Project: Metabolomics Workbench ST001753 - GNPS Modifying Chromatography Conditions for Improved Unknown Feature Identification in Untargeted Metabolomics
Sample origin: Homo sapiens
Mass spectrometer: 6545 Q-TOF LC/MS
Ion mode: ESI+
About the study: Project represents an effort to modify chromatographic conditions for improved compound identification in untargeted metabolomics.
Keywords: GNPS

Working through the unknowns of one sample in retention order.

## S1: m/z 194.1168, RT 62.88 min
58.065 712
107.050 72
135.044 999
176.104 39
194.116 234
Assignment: [M]+ of C11H16NO2; best candidate, uncertain: (4-carboxyphenyl)methyl-trimethylazanium, C[N+](C)(C)Cc1ccc(C(=O)O)cc1.
Structure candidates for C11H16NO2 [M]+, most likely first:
  (4-carboxyphenyl)methyl-trimethylazanium, C[N+](C)(C)Cc1ccc(C(=O)O)cc1: 58%
  (3-carboxyphenyl)methyl-trimethylazanium, C[N+](C)(C)Cc1cccc(C(=O)O)c1: 6%
  something else: 36%
Peak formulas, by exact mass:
  58.065: C3H8N+
  107.050: C7H7O+
  135.044: C8H7O2+
  194.116: precursor

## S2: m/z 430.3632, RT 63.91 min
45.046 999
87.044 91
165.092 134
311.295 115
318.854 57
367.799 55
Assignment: Ranked ion formulas (unconfirmed): C23H48N3O4+ (78% of fragment height). If right, neutral C23H47N3O4, [M+H]+. Under C23H48N3O4+: fragment formulas: 311.295 C20H39O2+, 165.092 C10H13O2+, 87.044 C4H7O2+.

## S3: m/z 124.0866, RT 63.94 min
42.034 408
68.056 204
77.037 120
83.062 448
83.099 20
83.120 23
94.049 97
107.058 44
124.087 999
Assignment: Best ion formula, uncertain: C6H10N3+. The call may need more than this one scan.

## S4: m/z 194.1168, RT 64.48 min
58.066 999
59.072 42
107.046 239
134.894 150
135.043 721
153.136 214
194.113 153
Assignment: Ion formula C11H16NO2+; adduct and structure open. This scan alone may not settle the call.

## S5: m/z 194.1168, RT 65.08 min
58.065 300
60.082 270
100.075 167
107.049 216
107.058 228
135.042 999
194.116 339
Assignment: Ion formula C11H16NO2+; adduct and structure open. This scan alone may not settle the call.

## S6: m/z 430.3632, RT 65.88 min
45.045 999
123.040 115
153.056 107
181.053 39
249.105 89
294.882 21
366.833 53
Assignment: Ranked ion formulas (unconfirmed): C23H48N3O4+ (48% of fragment height).

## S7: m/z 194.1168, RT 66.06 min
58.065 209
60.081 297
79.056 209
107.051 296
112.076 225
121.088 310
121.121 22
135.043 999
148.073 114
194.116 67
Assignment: Ion C11H16NO2+, likely [M+H]+ of C11H15NO2; structure open.

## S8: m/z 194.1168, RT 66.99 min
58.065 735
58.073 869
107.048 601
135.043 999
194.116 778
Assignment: Ion C11H16NO2+, likely [M+H]+ of C11H15NO2; structure open.

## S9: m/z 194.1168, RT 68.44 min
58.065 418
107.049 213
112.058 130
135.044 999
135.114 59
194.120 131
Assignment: [M]+ of C11H16NO2; best candidate, uncertain: (4-carboxyphenyl)methyl-trimethylazanium, C[N+](C)(C)Cc1ccc(C(=O)O)cc1.
Structure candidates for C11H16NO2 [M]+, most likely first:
  (4-carboxyphenyl)methyl-trimethylazanium, C[N+](C)(C)Cc1ccc(C(=O)O)cc1: 57%
  (3-carboxyphenyl)methyl-trimethylazanium, C[N+](C)(C)Cc1cccc(C(=O)O)c1: 6%
  something else: 37%
Peak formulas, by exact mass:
  58.065: C3H8N+
  107.049: C7H7O+
  135.044: C8H7O2+

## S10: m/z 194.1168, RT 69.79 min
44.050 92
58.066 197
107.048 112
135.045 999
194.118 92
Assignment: [M]+ of C11H16NO2; best candidate, uncertain: (4-carboxyphenyl)methyl-trimethylazanium, C[N+](C)(C)Cc1ccc(C(=O)O)cc1.
Structure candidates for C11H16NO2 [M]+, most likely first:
  (4-carboxyphenyl)methyl-trimethylazanium, C[N+](C)(C)Cc1ccc(C(=O)O)cc1: 58%
  (3-carboxyphenyl)methyl-trimethylazanium, C[N+](C)(C)Cc1cccc(C(=O)O)c1: 6%
  something else: 36%
Peak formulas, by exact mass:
  44.050: C2H6N+
  58.066: C3H8N+
  135.045: C8H7O2+
  194.118: precursor

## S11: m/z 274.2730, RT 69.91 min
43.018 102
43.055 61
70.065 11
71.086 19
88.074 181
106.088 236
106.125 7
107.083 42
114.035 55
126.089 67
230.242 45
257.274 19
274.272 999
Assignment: Ion formula C16H36NO2+; adduct and structure open.

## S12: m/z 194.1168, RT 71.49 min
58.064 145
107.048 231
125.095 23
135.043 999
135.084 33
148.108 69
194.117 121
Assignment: [M]+ of C11H16NO2; best candidate, uncertain: (4-carboxyphenyl)methyl-trimethylazanium, C[N+](C)(C)Cc1ccc(C(=O)O)cc1.
Structure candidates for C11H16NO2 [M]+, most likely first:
  (4-carboxyphenyl)methyl-trimethylazanium, C[N+](C)(C)Cc1ccc(C(=O)O)cc1: 57%
  (3-carboxyphenyl)methyl-trimethylazanium, C[N+](C)(C)Cc1cccc(C(=O)O)c1: 6%
  something else: 37%
Peak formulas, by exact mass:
  58.064: C3H8N+
  107.048: C7H7O+
  135.043: C8H7O2+
  194.117: precursor

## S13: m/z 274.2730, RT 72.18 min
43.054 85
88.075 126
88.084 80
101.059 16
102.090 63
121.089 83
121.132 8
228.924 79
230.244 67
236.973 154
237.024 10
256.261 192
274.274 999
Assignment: Ion formula C16H36NO2+; adduct and structure open.

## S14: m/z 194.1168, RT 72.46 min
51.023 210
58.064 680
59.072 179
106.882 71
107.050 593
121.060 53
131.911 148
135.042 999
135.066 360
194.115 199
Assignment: Best ion formula, uncertain: C11H16NO2+. The call may need more than this one scan.

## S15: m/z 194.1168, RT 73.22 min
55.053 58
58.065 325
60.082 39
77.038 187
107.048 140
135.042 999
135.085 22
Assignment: Best ion formula, uncertain: C11H16NO2+. The call may need more than this one scan. Some main peaks are unassigned, so the spectrum may be mixed.

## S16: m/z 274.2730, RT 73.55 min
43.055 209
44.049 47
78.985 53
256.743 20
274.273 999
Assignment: Ion formula C16H36NO2+; adduct and structure open.
Structure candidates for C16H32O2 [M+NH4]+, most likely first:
  Palmitic acid, CCCCCCCCCCCCCCCC(=O)O: 30%
  Ethyl myristate, CCCCCCCCCCCCCC(=O)OCC: 7%
  Octyl octanoate, CCCCCCCCOC(=O)CCCCCCC: 4%
  something else: 59%
Peak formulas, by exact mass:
  43.055: C3H7+
  44.049: C2H6N+
  274.273: precursor

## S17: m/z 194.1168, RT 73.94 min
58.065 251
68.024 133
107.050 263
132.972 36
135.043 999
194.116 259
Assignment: [M]+ of C11H16NO2; best candidate, uncertain: (4-carboxyphenyl)methyl-trimethylazanium, C[N+](C)(C)Cc1ccc(C(=O)O)cc1.
Structure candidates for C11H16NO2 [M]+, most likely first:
  (4-carboxyphenyl)methyl-trimethylazanium, C[N+](C)(C)Cc1ccc(C(=O)O)cc1: 57%
  (3-carboxyphenyl)methyl-trimethylazanium, C[N+](C)(C)Cc1cccc(C(=O)O)c1: 6%
  something else: 37%
Peak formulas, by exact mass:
  58.065: C3H8N+
  107.050: C7H7O+
  135.043: C8H7O2+
  194.116: precursor

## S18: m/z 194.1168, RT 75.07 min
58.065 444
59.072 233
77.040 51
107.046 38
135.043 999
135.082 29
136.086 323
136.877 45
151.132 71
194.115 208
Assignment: Best ion formula, uncertain: C11H16NO2+. The call may need more than this one scan.
Peak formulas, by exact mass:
  58.065: C3H8N+
  135.043: C8H7O2+
  194.115: precursor

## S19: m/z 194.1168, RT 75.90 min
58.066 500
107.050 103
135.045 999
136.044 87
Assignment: Best ion formula, uncertain: C11H16NO2+. The call may need more than this one scan.
